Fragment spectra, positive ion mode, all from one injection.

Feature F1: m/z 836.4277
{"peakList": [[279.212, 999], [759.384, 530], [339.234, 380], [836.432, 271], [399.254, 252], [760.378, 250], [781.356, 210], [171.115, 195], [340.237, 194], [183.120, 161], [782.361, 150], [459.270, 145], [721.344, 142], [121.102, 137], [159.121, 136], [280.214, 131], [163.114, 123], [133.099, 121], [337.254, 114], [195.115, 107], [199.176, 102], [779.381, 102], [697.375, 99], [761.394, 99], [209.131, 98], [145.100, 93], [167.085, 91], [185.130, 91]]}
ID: Best ion formula, uncertain: C39H66NO18+. This ion alone may not settle the call. Estimated probability 0.59. Retention time: 6.0 min.
Assigned peaks: 145.100 C11H13+; 167.085 C13H11+; 209.131 C16H17+; 279.212 C21H27+; 337.254 C24H33O+; 399.254 C25H35O4+; 459.270 C27H39O6+; 697.375 C36H57O13+; 721.344 C37H53O14+; 759.384 C33H61NO18+•; 760.378 C36H58NO16+; 761.394 C37H61O16+; 836.432 C39H66NO18+ (precursor)

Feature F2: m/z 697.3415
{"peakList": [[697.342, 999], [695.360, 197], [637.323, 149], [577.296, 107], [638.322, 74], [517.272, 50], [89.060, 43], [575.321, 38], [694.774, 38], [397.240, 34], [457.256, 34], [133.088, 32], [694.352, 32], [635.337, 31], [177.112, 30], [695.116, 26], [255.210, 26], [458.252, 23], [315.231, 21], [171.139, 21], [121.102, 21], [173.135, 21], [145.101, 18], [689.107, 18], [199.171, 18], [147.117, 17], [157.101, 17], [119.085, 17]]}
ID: Best ion formula, uncertain: C33H54NaO14+. This scan alone may not settle the call. Retention time: 6.1 min.

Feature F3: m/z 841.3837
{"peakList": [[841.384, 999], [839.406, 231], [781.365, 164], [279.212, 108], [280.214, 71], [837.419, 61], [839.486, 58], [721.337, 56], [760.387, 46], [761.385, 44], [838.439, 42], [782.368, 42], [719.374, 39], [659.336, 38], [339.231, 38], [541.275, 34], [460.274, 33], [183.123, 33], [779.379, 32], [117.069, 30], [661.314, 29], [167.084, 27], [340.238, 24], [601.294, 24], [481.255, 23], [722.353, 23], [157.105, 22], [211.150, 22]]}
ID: Best ion formula, uncertain: C41H54N8NaO10+. This scan alone may not settle the call. Estimated probability 0.79. Retention time: 6.0 min.
Assigned peaks: 117.069 C9H9+; 157.105 C4H14N4NaO+; 279.212 C10H27N6O3+; 339.231 C23H31O2+; 340.238 C21H30N3O+; 841.384 C41H54N8NaO10+ (precursor)

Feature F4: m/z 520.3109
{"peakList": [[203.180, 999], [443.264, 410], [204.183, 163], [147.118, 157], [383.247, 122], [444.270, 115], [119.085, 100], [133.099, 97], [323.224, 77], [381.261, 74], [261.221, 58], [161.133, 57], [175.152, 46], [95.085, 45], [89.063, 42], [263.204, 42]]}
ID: Best ion formula, uncertain: C25H46NO10+. Estimated probability 0.70. Retention time: 6.1 min.
Assigned peaks: 95.085 C7H11+; 119.085 C9H11+; 161.133 C12H17+; 203.180 C15H23+; 261.221 C18H29O+; 381.261 C22H37O5+; 383.247 C24H33NO3+•; 443.264 C23H39O8+

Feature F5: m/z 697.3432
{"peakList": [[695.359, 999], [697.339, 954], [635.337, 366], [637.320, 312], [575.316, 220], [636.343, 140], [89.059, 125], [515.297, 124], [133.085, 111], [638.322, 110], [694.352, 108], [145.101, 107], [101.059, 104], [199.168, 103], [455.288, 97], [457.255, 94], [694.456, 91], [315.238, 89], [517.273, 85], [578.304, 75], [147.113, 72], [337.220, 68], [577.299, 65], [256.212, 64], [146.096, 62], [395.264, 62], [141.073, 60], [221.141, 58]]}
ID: Best ion formula, uncertain: C33H54NaO14+. This scan alone may not settle the call. Estimated probability 0.76. Retention time: 6.0 min.
Assigned peaks: 89.059 C4H9O2+; 101.059 C5H9O2+; 145.101 C11H13+; 199.168 C12H23O2+; 337.220 C16H33O7+; 395.264 C19H39O8+; 457.255 C25H38NaO6+; 517.273 C27H42NaO8+; 575.316 C30H48NaO9+; 635.337 C32H52NaO11+; 697.339 C33H54NaO14+ (precursor)

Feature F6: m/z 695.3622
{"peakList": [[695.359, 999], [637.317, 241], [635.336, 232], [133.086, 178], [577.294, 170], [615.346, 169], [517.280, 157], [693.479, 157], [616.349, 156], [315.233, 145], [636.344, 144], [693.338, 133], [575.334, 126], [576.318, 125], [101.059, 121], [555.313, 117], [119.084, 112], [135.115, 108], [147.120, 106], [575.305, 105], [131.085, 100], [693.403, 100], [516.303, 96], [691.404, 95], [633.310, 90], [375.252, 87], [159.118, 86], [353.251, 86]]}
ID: Best ion formula, uncertain: C36H55O13+. This scan alone may not settle the call. Retention time: 6.0 min.

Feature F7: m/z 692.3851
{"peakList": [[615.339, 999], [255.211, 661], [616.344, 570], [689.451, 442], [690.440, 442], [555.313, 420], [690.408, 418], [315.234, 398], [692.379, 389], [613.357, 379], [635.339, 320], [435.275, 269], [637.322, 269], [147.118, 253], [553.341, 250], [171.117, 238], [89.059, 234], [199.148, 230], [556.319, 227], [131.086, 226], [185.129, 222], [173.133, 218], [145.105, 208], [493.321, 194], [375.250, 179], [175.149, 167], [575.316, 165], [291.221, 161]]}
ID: Best ion formula, uncertain: C33H58NO14+. This scan alone may not settle the call. Estimated probability 0.82. Retention time: 6.0 min.
Assigned peaks: 89.059 C4H9O2+; 131.086 C10H11+; 171.117 C13H15+; 173.133 C13H17+; 175.149 C13H19+; 199.148 C15H19+; 255.211 C19H27+; 375.250 C23H35O4+; 435.275 C25H39O6+; 555.313 C29H47O10+; 613.357 C32H53O11+; 615.339 C31H51O12+; 616.344 C31H52O12+•; 692.379 C33H58NO14+ (precursor)

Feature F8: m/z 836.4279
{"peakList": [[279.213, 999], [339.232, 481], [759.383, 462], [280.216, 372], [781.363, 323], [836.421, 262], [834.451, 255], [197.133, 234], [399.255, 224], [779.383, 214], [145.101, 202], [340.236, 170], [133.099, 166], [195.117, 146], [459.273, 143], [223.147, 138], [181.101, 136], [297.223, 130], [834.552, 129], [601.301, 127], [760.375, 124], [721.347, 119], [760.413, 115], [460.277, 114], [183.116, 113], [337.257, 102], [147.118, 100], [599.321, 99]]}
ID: Best ion formula, uncertain: C39H66NO18+. This ion alone may not settle the call. Estimated probability 0.67. Retention time: 6.0 min.
Assigned peaks: 145.101 C11H13+; 181.101 C14H13+; 183.116 C14H15+; 195.117 C15H15+; 197.133 C15H17+; 223.147 C17H19+; 337.257 C17H37O6+; 339.232 C23H31O2+; 399.255 C28H33NO+•; 459.273 C27H39O6+; 460.277 C19H42NO11+; 721.347 C33H55NO16+•; 759.383 C33H61NO18+•; 760.375 C36H58NO16+; 760.413 C37H62NO15+; 836.421 C39H66NO18+ (precursor)

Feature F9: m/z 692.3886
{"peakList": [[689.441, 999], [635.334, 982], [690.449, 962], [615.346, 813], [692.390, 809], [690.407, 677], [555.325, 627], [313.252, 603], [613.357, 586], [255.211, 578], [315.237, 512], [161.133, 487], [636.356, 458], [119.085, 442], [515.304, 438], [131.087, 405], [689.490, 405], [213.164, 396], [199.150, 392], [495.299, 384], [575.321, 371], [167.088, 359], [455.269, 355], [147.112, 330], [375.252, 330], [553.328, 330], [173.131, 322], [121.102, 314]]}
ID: By mass alone: 147.112 C6H15N2O2+, 121.102 C9H13+, 119.085 C9H11+. Retention time: 6.0 min.

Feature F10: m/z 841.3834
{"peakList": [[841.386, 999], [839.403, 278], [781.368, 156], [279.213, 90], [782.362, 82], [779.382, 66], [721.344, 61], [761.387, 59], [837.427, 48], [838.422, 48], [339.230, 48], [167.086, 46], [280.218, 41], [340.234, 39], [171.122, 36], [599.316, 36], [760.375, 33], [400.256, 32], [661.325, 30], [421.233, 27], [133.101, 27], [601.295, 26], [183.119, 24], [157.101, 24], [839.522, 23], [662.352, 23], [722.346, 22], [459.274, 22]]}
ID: Best ion formula, uncertain: C41H54N8NaO10+. This scan alone may not settle the call. Estimated probability 0.78. Retention time: 6.0 min.
Assigned peaks: 157.101 C12H13+; 167.086 C13H11+; 779.382 C40H52N8NaO7+; 781.368 C41H49N8O8+; 782.362 C40H51N6NaO9+•; 841.386 C41H54N8NaO10+ (precursor)

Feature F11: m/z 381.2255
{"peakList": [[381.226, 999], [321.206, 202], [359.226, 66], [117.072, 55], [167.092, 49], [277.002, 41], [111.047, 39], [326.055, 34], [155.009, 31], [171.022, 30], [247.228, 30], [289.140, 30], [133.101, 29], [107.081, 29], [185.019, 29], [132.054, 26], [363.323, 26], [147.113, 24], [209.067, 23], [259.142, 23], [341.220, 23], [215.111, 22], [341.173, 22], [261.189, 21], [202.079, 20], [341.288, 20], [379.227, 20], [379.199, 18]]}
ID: Best ion formula, uncertain: C19H34NaO6+. This scan alone may not settle the call. Retention time: 6.1 min.

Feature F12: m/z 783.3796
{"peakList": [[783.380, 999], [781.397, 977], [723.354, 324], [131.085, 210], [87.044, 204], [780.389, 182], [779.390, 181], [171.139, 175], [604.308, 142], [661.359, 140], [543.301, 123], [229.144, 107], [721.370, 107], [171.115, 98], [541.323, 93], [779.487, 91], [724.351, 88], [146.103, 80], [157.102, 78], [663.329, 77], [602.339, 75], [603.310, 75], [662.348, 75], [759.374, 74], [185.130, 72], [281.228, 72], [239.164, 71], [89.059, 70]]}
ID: Neutral losses: C2H4O2 to 723.354. By mass alone: 131.085 C10H11+, 89.059 C4H9O2+, 87.044 C4H7O2+. Retention time: 6.0 min.

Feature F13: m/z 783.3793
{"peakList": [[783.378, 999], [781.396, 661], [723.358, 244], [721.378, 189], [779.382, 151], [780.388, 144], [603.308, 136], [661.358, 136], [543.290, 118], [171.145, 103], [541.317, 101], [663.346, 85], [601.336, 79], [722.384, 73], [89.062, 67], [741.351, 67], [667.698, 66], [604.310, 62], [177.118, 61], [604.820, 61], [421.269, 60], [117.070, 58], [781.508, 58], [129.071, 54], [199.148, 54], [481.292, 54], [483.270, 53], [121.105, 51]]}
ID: Neutral losses: C2H4O2 to 723.358. By mass alone: 117.070 C9H9+. Retention time: 6.1 min.

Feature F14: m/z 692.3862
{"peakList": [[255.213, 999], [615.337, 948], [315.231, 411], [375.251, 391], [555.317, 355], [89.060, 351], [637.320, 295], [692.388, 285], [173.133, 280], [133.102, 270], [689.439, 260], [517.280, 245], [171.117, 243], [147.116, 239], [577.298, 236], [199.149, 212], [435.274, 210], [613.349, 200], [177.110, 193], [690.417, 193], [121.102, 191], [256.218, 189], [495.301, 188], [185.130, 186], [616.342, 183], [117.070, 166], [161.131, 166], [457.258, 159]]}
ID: Best ion formula, uncertain: C33H58NO14+. This scan alone may not settle the call. Estimated probability 0.79. Retention time: 6.1 min.
Assigned peaks: 89.060 C4H9O2+; 117.070 C9H9+; 121.102 C9H13+; 147.116 C11H15+; 171.117 C13H15+; 173.133 C13H17+; 199.149 C15H19+; 315.231 C21H31O2+; 375.251 C23H35O4+; 435.274 C25H39O6+; 555.317 C29H47O10+; 577.298 C31H45O10+; 615.337 C31H51O12+; 692.388 C33H58NO14+ (precursor)

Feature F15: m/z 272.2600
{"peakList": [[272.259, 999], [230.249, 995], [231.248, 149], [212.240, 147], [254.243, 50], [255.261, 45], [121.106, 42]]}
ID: The ion is C16H34NO2+. This scan alone may not settle the call. Retention time: 6.0 min.

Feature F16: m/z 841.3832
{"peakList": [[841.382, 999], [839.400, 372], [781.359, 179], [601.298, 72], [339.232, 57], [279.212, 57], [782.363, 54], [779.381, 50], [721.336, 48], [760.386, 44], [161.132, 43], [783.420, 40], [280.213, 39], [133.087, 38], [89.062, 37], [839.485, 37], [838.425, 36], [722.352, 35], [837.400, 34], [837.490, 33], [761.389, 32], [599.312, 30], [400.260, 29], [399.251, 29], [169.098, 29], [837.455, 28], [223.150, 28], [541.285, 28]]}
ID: Best ion formula, uncertain: C41H54N8NaO10+. This scan alone may not settle the call. Estimated probability 0.78. Retention time: 6.0 min.
Assigned peaks: 161.132 C12H17+; 223.150 C6H19N6O3+; 279.212 C10H27N6O3+; 339.232 C23H31O2+; 761.389 C40H53N6O9+; 779.381 C40H52N8NaO7+; 781.359 C39H50N8NaO8+; 841.382 C41H54N8NaO10+ (precursor)

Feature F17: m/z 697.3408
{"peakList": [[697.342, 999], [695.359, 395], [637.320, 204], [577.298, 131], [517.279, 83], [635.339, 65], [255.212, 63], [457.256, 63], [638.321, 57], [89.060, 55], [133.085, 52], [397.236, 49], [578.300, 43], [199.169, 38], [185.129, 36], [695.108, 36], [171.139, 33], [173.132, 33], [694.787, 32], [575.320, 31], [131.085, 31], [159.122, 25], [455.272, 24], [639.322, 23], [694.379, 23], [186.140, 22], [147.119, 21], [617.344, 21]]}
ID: Best ion formula, uncertain: C33H54NaO14+. This scan alone may not settle the call. Estimated probability 0.81. Retention time: 6.1 min.
Assigned peaks: 89.060 C4H9O2+; 131.085 C10H11+; 173.132 C13H17+; 199.169 C12H23O2+; 397.236 C23H34NaO4+; 457.256 C25H38NaO6+; 517.279 C27H42NaO8+; 635.339 C32H52NaO11+; 697.342 C33H54NaO14+ (precursor)

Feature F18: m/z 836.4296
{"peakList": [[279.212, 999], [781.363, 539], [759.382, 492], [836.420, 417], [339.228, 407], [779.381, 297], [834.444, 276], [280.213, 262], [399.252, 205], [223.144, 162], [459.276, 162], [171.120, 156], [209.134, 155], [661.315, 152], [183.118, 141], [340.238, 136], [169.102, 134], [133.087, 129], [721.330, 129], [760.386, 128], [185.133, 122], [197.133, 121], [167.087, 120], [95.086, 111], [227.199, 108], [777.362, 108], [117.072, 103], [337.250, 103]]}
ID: Best ion formula, uncertain: C39H66NO18+. This ion alone may not settle the call. Retention time: 6.0 min.

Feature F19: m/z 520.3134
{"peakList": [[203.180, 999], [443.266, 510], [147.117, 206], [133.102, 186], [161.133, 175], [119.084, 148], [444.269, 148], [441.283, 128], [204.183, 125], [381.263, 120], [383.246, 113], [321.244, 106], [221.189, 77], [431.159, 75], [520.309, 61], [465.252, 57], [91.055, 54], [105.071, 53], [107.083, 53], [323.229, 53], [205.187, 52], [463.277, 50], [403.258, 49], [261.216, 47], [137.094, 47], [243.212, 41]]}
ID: Best ion formula, uncertain: C25H46NO10+. Estimated probability 0.70. Retention time: 6.0 min.
Assigned peaks: 91.055 C7H7+; 119.084 C9H11+; 147.117 C11H15+; 203.180 C15H23+; 221.189 C15H25O+; 321.244 C23H31N+•; 381.263 C22H37O5+; 383.246 C24H33NO3+•; 441.283 C24H41O7+; 443.266 C23H39O8+

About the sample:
Mass spectrometer: maXis
Study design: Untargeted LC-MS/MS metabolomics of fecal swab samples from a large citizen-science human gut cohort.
Run type: blank
Data set: AmericanGut3K dataset
